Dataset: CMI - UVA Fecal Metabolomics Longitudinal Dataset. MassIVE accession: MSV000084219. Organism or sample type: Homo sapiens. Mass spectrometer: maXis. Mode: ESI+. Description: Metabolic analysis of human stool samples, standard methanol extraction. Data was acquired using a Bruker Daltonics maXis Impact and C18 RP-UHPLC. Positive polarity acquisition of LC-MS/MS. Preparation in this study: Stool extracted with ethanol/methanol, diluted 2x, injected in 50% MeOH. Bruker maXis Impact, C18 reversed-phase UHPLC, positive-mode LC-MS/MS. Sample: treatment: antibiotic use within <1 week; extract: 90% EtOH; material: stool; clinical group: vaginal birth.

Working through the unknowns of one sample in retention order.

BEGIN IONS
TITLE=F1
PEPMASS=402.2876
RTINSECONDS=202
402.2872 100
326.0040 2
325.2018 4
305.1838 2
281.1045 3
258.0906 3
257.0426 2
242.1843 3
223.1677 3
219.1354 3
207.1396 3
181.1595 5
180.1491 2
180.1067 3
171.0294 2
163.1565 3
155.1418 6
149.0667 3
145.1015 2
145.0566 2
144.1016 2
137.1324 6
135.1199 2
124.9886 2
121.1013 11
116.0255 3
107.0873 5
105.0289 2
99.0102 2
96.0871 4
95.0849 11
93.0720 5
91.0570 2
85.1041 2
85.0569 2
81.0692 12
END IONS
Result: Ion formula probably C21H40NO6+.

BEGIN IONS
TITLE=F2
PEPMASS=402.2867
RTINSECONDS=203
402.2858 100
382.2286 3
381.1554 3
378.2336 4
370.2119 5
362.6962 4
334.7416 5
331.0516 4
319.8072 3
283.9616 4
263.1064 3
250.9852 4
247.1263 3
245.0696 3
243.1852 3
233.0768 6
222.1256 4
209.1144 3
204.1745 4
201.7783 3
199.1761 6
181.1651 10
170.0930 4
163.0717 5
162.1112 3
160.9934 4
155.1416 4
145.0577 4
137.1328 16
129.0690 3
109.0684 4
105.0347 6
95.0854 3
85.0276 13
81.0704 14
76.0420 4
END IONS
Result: Ion formula probably C21H40NO6+.

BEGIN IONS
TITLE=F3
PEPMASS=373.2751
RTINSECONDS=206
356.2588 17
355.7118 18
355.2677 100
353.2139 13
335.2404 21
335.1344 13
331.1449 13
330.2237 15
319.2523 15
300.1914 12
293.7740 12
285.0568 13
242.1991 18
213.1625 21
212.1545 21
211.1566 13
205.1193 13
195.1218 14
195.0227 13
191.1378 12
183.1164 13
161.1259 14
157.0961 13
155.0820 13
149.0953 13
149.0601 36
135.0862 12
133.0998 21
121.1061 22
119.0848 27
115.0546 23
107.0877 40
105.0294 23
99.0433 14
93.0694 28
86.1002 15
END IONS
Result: The ion is C24H37O3+. Some main peaks are unassigned, so the spectrum may be mixed.

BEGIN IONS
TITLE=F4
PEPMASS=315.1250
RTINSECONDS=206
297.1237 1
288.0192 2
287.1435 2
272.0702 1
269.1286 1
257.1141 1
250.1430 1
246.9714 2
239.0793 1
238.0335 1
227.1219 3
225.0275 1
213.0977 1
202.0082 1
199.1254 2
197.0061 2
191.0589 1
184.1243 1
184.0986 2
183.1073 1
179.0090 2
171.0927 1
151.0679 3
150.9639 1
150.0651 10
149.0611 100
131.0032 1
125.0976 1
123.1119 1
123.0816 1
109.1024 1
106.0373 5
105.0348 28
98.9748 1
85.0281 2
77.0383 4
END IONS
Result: Tentatively Diethylene glycol dibenzoate, O=C(OCCOCCOC(=O)c1ccccc1)c1ccccc1 or a related isomer (C18H18O5, [M+H]+). A better scan would help confirm this. Confidence 0.69.
Structure candidates for C18H18O5 [M+H]+, most likely first: Diethylene glycol dibenzoate, O=C(OCCOCCOC(=O)c1ccccc1)c1ccccc1: 46%; not listed: 54%

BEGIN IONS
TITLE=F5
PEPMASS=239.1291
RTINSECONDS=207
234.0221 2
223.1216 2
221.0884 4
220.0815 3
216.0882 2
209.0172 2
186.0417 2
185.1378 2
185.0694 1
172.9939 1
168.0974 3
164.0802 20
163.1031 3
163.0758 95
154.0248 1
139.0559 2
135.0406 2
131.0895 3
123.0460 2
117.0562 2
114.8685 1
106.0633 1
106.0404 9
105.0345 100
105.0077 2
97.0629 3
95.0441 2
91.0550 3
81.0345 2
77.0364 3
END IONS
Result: C13H19O4+; most likely C13H18O4 as [M+H]+. No structure assigned. Likely class: Benzene and substituted derivatives. A better scan would help confirm this. Confidence 0.93.
Structure candidates for C13H18O4 [M+H]+, most likely first: 1-(2-hydroxypropoxy)propan-2-yl benzoate, CC(O)COCC(C)OC(=O)c1ccccc1: 17%; 1-(1-hydroxypropan-2-yloxy)propan-2-yl benzoate, CC(CO)OCC(C)OC(=O)c1ccccc1: 8%; 2-(2-hydroxypropoxy)propyl benzoate, CC(O)COC(C)COC(=O)c1ccccc1: 8%; 3-(3-hydroxypropoxy)propyl benzoate, O=C(OCCCOCCCO)c1ccccc1: 5%; 2-(1-hydroxypropan-2-yloxy)propyl benzoate, CC(CO)OC(C)COC(=O)c1ccccc1: 4%; not listed: 58%

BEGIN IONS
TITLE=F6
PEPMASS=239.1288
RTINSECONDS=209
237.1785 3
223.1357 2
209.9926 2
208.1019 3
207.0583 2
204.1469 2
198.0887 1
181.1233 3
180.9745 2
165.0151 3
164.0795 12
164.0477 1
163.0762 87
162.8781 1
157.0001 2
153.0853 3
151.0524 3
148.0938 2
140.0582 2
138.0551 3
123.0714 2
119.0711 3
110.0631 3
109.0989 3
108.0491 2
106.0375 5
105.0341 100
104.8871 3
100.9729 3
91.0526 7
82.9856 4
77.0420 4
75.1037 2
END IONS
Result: C13H19O4+; most likely C13H18O4 as [M+H]+. No structure assigned. A better scan would help confirm this. Confidence 0.93.
Structure candidates for C13H18O4 [M+H]+, most likely first: 1-(2-hydroxypropoxy)propan-2-yl benzoate, CC(O)COCC(C)OC(=O)c1ccccc1: 17%; 1-(1-hydroxypropan-2-yloxy)propan-2-yl benzoate, CC(CO)OCC(C)OC(=O)c1ccccc1: 8%; 2-(2-hydroxypropoxy)propyl benzoate, CC(O)COC(C)COC(=O)c1ccccc1: 8%; 3-(3-hydroxypropoxy)propyl benzoate, O=C(OCCCOCCCO)c1ccccc1: 5%; 2-(1-hydroxypropan-2-yloxy)propyl benzoate, CC(CO)OC(C)COC(=O)c1ccccc1: 4%; not listed: 58%

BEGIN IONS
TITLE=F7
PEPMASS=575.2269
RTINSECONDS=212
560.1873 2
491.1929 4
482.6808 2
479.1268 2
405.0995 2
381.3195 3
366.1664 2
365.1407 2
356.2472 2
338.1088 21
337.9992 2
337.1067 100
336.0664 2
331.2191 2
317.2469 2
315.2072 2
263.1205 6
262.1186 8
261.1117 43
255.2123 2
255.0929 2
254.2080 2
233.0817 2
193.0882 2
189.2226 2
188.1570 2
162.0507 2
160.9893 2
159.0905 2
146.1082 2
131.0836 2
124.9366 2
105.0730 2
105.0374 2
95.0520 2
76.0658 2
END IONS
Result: Ion formula probably C31H36NaO9+. Confidence 0.60.

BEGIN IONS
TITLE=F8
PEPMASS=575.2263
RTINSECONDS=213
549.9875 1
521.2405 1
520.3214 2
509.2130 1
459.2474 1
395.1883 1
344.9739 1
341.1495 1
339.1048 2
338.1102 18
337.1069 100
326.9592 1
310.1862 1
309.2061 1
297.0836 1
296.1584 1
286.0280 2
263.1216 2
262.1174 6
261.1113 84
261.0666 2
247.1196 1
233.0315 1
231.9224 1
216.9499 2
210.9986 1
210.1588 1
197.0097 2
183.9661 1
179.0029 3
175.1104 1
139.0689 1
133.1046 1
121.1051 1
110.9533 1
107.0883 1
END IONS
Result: Ion formula probably C31H36NaO9+. Confidence 0.60.

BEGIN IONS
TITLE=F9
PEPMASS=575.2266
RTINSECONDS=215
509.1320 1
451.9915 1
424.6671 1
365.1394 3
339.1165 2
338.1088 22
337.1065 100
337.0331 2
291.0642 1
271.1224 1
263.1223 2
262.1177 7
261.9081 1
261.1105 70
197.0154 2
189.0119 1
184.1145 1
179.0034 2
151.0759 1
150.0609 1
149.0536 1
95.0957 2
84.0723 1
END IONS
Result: Ion formula probably C31H36NaO9+. Confidence 0.60.

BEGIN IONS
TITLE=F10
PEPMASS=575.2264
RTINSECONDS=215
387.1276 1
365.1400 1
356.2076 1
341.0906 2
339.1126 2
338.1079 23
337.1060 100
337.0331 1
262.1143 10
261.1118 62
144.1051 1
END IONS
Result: Ion formula probably C31H36NaO9+. Confidence 0.60.

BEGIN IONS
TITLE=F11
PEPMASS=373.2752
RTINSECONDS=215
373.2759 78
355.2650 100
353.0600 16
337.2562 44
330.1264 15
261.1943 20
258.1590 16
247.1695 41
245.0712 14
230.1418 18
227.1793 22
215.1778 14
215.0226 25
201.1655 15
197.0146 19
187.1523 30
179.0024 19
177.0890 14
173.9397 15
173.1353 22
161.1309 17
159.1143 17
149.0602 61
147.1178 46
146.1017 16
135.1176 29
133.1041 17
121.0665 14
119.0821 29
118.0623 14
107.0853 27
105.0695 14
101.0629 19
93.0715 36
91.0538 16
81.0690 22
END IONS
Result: Neutral losses: H2O to 355.2650. The ion is C24H37O3+.

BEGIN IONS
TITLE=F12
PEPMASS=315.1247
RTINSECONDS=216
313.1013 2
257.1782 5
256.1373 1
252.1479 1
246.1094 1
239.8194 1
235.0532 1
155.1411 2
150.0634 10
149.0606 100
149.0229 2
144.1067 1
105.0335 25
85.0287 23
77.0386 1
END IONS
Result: [M+H]+ of C18H18O5, probably Diethylene glycol dibenzoate, O=C(OCCOCCOC(=O)c1ccccc1)c1ccccc1. Confidence 0.82.
Structure candidates for C18H18O5 [M+H]+, most likely first: Diethylene glycol dibenzoate, O=C(OCCOCCOC(=O)c1ccccc1)c1ccccc1: 82%; not listed: 18%

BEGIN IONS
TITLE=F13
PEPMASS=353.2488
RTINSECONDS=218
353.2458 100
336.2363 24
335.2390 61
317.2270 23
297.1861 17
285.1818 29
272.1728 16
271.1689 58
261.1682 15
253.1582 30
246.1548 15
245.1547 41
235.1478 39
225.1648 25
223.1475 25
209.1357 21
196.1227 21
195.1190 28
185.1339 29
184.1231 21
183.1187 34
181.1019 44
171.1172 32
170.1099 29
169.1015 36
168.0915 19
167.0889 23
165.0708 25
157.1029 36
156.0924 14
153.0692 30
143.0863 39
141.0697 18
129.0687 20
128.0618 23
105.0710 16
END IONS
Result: Neutral losses: H2O to 335.2390, 2 H2O to 317.2270, C4H8 to 297.1861. Small ions: 171.1172 C13H15+, 169.1015 C13H13+, 143.0863 C11H11+, 141.0697 C11H9+, 105.0710 C8H9+. No formula scored well. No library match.

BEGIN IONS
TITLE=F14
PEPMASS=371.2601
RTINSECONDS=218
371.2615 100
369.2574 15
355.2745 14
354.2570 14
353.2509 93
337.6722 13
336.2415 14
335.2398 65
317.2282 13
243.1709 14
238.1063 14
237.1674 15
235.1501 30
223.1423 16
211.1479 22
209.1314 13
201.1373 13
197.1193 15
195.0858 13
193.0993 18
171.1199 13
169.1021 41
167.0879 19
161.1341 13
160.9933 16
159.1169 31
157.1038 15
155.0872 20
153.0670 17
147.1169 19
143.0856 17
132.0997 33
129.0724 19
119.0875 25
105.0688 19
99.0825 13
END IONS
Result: Neutral losses: H2O to 353.2509, 2 H2O to 335.2398, 3 H2O to 317.2282. The ion is C24H35O3+.

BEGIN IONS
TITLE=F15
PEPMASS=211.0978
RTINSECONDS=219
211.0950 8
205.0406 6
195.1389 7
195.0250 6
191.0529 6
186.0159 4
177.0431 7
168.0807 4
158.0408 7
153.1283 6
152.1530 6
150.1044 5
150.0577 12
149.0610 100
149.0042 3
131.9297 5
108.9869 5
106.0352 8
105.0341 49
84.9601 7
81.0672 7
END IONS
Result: [M+H]+ of C11H14O4, probably 2-(2-Hydroxyethoxy)ethyl benzoate, O=C(OCCOCCO)c1ccccc1. A better scan would help confirm this. Confidence 0.71.
Structure candidates for C11H14O4 [M+H]+, most likely first: 2-(2-Hydroxyethoxy)ethyl benzoate, O=C(OCCOCCO)c1ccccc1: 71%; not listed: 29%

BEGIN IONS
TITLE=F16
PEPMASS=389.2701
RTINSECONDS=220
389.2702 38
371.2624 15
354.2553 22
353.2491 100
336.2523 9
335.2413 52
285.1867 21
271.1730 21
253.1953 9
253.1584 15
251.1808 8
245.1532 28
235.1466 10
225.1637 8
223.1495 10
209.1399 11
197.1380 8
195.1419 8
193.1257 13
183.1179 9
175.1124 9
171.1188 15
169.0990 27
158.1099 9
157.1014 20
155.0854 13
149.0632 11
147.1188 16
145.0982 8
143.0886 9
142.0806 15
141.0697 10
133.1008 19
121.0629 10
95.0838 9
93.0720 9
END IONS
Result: Neutral losses: 2 H2O to 353.2491. The ion is C24H37O4+.
